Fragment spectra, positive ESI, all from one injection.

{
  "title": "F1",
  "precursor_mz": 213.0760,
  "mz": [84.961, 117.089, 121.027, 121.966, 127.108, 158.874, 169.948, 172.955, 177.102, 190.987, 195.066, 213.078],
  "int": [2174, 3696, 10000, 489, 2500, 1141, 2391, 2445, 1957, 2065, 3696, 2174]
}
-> Best ion formula, uncertain: C10H13O5+. It comes off at 181 s.

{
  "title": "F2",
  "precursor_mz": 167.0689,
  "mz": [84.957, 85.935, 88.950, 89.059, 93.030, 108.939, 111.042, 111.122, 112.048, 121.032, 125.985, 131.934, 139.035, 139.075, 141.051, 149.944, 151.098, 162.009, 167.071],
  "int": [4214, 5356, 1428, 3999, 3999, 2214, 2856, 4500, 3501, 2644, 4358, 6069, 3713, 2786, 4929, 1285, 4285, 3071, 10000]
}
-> Best ion formula, uncertain: C9H11O3+. This scan alone may not settle the call. Much of the strong signal is not assigned to this ion. It comes off at 191 s.

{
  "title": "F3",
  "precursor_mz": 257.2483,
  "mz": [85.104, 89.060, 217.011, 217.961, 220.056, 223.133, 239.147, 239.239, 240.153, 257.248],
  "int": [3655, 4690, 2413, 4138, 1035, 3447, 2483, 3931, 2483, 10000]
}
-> Likely formula C16H32O2 ([M+H]+, ion C16H33O2+). It comes off at 90 s.

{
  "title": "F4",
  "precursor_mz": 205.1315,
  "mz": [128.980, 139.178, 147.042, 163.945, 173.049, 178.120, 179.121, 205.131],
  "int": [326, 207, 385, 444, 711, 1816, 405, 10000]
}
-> Best ion formula, uncertain: C10H18N2NaO+. This scan alone may not settle the call. It comes off at 203 s.

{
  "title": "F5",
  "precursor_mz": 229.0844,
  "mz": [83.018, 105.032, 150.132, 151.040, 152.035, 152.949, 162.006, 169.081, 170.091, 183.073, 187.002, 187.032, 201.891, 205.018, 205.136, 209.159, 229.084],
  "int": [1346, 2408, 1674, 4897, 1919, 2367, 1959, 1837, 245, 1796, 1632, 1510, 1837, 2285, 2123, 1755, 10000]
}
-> Best ion formula, uncertain: C14H13O3+. This scan alone may not settle the call. Much of the strong signal is not assigned to this ion. It comes off at 207 s.

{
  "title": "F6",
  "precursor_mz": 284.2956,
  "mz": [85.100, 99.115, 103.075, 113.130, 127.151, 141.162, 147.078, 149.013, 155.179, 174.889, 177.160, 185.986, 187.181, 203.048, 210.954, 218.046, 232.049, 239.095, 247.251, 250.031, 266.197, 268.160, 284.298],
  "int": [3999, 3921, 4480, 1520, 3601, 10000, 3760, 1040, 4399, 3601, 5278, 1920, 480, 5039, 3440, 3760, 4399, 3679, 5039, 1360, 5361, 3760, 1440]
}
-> Ion formula C18H38NO+; adduct and structure open. Much of the strong signal is not assigned to this ion. It comes off at 149 s.

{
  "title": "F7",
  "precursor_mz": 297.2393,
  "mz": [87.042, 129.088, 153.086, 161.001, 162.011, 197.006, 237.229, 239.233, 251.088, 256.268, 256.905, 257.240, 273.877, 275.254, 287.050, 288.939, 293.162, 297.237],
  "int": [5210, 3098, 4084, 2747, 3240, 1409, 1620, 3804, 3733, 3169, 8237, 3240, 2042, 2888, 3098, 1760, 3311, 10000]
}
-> Best ion formula, uncertain: C16H34NaO3+. Another ion of the same compound would help confirm this. Much of the strong signal is not assigned to this ion. It comes off at 138 s.

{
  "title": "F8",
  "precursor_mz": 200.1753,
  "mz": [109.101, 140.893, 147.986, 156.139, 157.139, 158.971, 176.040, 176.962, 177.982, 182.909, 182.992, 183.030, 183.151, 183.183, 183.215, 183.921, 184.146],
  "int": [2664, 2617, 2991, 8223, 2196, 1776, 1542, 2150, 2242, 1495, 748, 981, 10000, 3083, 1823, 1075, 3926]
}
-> Ion formula C10H22N3O+; adduct and structure open. This scan alone may not settle the call. It comes off at 205 s.

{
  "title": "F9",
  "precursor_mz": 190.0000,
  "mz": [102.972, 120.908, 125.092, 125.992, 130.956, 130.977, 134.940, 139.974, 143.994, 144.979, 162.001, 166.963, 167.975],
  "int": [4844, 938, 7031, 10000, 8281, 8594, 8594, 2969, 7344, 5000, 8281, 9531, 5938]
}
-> Mass differences fit CH3NO to 144.979, CH2O2 to 143.994. It comes off at 95 s.

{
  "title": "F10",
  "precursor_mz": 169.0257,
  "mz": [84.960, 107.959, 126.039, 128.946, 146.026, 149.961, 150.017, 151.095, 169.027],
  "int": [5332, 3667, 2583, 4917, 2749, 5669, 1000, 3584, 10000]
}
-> Ion formula C9H6NaO2+; adduct and structure open. Another ion of the same compound would help confirm this. Much of the strong signal is not assigned to this ion. It comes off at 196 s.

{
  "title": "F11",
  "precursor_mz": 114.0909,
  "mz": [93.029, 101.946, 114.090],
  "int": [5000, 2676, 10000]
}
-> Ion formula C6H12NO+; adduct and structure open. This scan alone may not settle the call. It comes off at 93 s.

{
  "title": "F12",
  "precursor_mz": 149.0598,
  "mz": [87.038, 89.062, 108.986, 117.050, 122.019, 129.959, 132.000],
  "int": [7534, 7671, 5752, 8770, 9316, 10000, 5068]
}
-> Best ion formula, uncertain: C9H9O2+. Much of the strong signal is not assigned to this ion. It comes off at 156 s.

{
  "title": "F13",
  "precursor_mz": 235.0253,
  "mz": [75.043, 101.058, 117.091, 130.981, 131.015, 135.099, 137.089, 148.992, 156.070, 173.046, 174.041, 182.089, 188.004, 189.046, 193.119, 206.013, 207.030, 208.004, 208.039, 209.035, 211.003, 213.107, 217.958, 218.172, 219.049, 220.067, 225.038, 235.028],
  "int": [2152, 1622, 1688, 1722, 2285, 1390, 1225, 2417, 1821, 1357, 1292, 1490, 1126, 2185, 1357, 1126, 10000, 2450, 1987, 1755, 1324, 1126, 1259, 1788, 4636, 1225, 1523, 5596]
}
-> Mass differences fit CO to 207.030. Small ions: 75.043 C3H7O2+. It comes off at 63 s.

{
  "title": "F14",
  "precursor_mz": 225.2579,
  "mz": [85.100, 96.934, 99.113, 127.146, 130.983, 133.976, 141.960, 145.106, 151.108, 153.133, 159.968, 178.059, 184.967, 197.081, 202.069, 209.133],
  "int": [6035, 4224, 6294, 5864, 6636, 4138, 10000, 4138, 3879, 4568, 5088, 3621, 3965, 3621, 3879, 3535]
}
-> Best ion formula, uncertain: C16H33+. The call may need more than this one scan. Much of the strong signal is not assigned to this ion. It comes off at 58 s.

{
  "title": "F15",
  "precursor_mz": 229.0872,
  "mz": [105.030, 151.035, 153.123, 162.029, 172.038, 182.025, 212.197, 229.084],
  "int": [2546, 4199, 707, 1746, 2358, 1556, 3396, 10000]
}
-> Ion formula C14H13O3+; adduct and structure open. This scan alone may not settle the call. Much of the strong signal is not assigned to this ion. It comes off at 172 s.

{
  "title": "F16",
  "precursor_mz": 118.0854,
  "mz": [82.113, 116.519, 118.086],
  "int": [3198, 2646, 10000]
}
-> Best ion formula, uncertain: C5H12NO2+. This scan alone may not settle the call. It comes off at 86 s.

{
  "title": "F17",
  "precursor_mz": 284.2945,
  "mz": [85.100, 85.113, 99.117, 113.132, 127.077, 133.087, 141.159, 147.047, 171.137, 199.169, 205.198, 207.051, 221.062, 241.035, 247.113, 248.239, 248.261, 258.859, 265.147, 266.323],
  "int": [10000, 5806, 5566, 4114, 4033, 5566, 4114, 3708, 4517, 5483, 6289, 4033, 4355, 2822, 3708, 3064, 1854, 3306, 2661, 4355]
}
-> Best ion formula, uncertain: C18H38NO+. Much of the strong signal is not assigned to this ion. It comes off at 200 s.

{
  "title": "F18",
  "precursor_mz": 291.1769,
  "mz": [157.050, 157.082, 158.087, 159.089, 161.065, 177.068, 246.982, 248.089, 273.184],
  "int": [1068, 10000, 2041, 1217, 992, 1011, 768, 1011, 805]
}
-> Ion formula C12H28NaO6+; adduct and structure open. Another ion of the same compound would help confirm this. Much of the strong signal is not assigned to this ion. It comes off at 50 s.

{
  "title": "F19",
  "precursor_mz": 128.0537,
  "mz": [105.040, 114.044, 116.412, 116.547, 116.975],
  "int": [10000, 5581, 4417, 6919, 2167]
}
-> Best ion formula, uncertain: C6H10NS+. This scan alone may not settle the call. Much of the strong signal is not assigned to this ion. It comes off at 58 s.

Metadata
Source given for the study: Homo sapiens
Mass spectrometer: maXis
Run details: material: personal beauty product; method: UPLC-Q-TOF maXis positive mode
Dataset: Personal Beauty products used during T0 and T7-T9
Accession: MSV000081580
